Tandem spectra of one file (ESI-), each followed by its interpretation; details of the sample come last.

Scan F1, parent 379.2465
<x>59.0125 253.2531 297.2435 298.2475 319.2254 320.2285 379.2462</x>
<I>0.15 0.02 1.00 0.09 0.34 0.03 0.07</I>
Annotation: Mass differences fit C2H4O2 to 319.2254. CE 27.5.

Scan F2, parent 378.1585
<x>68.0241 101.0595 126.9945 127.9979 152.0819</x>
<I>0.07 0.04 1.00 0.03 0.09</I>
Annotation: Best ion formula, uncertain: C19H25ClN3O3-. CE 27.5.

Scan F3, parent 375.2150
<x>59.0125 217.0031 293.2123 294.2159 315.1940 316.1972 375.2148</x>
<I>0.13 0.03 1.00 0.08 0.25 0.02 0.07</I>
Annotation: Mass differences fit C2H4O2 to 315.1940. CE 27.5.

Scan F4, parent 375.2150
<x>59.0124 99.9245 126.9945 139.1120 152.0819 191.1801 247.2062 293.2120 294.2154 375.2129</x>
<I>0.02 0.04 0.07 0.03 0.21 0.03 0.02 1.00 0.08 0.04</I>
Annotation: Not annotated. CE 27.5.

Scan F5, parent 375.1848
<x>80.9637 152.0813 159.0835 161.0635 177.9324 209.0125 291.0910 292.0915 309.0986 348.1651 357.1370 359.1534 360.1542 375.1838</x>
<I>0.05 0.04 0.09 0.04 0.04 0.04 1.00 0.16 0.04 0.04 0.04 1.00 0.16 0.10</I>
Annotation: Tentative formulas, best first: C18H31O6S- (47% of fragment height). CE 27.5.

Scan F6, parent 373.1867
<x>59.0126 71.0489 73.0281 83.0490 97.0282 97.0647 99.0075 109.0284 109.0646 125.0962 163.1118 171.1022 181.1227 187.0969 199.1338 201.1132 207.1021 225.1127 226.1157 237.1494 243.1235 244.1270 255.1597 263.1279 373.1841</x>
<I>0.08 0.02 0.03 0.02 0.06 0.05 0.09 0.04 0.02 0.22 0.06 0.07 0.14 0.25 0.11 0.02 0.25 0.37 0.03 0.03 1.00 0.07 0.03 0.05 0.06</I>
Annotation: Fragments: 243.1235 C12H19O5-, 199.1338 C11H19O3-, 171.1022 C9H15O3-. Ion C18H29O8-, likely [M-H]- of C18H30O8; structure open. CE 27.5.

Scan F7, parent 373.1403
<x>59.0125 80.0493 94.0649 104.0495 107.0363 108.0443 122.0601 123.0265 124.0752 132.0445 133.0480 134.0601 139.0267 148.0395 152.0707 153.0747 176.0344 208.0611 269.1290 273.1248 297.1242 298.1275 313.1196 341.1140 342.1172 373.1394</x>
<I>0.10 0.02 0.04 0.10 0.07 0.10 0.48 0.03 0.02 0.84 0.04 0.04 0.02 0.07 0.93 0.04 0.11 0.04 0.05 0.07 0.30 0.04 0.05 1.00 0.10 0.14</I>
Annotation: Mass differences fit CH4O to 341.1140. Small ions: 107.0363 C4H3N4-. CE 27.5.

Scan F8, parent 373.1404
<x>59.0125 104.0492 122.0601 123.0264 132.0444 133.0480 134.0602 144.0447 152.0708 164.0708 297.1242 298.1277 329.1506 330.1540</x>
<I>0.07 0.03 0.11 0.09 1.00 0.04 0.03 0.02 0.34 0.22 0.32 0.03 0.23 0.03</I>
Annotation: Ion C19H21N2O6-, likely [M-H]- of C19H22N2O6; structure open. CE 27.5.

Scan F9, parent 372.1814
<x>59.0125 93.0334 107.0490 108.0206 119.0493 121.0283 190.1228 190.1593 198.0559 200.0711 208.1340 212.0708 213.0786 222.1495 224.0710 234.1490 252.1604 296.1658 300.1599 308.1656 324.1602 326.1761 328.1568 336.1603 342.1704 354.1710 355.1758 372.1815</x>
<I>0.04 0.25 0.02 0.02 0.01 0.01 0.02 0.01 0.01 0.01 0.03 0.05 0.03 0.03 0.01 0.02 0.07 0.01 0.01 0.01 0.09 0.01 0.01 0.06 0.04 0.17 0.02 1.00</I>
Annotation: Peaks explained: 354.1710 C21H24NO4-, 252.1604 C14H22NO3-. Ion C21H26NO5-, likely [M-H]- of C21H27NO5; structure open. CE 27.5.

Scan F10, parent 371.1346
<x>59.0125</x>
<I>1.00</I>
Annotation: Ion C17H23O9-, likely [M-H]- of C17H24O9; structure open. CE 27.5.

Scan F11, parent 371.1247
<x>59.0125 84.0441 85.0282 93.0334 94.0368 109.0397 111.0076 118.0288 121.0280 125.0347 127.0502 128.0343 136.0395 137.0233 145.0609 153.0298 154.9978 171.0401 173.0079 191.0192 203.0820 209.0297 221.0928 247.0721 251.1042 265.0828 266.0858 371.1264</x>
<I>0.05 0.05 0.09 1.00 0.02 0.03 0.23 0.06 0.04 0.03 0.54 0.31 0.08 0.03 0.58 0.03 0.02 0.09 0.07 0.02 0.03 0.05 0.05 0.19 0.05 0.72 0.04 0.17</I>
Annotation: Assigned ions: 265.0828 C12H13N2O5-, 251.1042 C12H15N2O4-. Ion C19H19N2O6-, likely [M-H]- of C19H20N2O6; structure open. CE 27.5.

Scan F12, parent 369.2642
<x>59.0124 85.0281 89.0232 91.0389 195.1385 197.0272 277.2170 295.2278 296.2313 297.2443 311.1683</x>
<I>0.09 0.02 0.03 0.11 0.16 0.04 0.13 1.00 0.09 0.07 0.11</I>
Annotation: Tentative formulas, best first: C21H37O5- (27% of fragment height). CE 27.5.

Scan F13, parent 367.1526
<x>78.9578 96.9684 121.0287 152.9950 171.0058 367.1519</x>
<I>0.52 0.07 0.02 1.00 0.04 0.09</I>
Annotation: Composition C15H28O8P-; not identified further. CE 27.5.

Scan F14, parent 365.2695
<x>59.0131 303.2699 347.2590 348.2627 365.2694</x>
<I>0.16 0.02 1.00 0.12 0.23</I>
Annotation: Tentative formulas, best first: C22H37O4- (48% of fragment height). Under C22H37O4-: assigned ions: 347.2590 C22H35O3-, 59.0131 C2H3O2-. Mass differences fit H2O to 347.2590. CE 27.5.

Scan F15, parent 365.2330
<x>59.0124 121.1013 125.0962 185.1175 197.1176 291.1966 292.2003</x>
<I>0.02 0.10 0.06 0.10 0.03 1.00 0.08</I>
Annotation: Tentative formulas, best first: C21H33O5- (30% of fragment height). CE 27.5.

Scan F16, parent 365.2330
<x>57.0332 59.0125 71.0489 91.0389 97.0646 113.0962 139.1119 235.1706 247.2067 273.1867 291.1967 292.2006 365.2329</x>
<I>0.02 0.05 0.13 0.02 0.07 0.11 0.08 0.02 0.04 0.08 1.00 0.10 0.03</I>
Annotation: Tentative formulas, best first: C21H33O5- (38% of fragment height). Under C21H33O5-: main product ions: 291.1967 C18H27O3-, 273.1867 C18H25O2-, 247.2067 C17H27O-. CE 27.5.

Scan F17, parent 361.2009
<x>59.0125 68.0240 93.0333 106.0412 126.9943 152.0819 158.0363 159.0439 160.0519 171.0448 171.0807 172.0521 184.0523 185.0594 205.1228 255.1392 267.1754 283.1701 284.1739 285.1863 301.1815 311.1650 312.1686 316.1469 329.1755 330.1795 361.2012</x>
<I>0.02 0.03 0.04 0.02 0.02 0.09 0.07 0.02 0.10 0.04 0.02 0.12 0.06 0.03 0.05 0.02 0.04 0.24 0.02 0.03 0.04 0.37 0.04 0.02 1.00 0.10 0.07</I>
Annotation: Best ion formula, uncertain: C21H29O5-. CE 27.5.

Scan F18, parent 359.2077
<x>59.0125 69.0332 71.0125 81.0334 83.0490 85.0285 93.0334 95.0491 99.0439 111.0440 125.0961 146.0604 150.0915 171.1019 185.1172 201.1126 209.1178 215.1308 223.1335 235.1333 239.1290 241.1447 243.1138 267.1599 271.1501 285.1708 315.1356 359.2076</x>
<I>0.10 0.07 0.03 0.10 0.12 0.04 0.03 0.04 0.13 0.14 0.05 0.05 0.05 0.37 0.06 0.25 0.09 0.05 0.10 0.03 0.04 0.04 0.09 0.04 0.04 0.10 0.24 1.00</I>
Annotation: Assigned ions: 285.1708 C15H25O5-, 241.1447 C13H21O4-, 239.1290 C13H19O4-. Best ion formula, uncertain: C18H31O7-. CE 27.5.

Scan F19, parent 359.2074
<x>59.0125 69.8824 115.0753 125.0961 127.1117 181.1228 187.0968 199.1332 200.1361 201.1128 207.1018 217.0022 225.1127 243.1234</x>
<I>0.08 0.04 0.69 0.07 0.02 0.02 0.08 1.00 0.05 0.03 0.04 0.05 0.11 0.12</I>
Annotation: Composition C18H31O7-; not identified further. CE 27.5.

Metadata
Organism listed for the study: Cucurbita moschata
Mass spectrometer: Q Exactive
Project: Reference metabolome of Cucurbita moschata, several tissues, redundant spectra removed
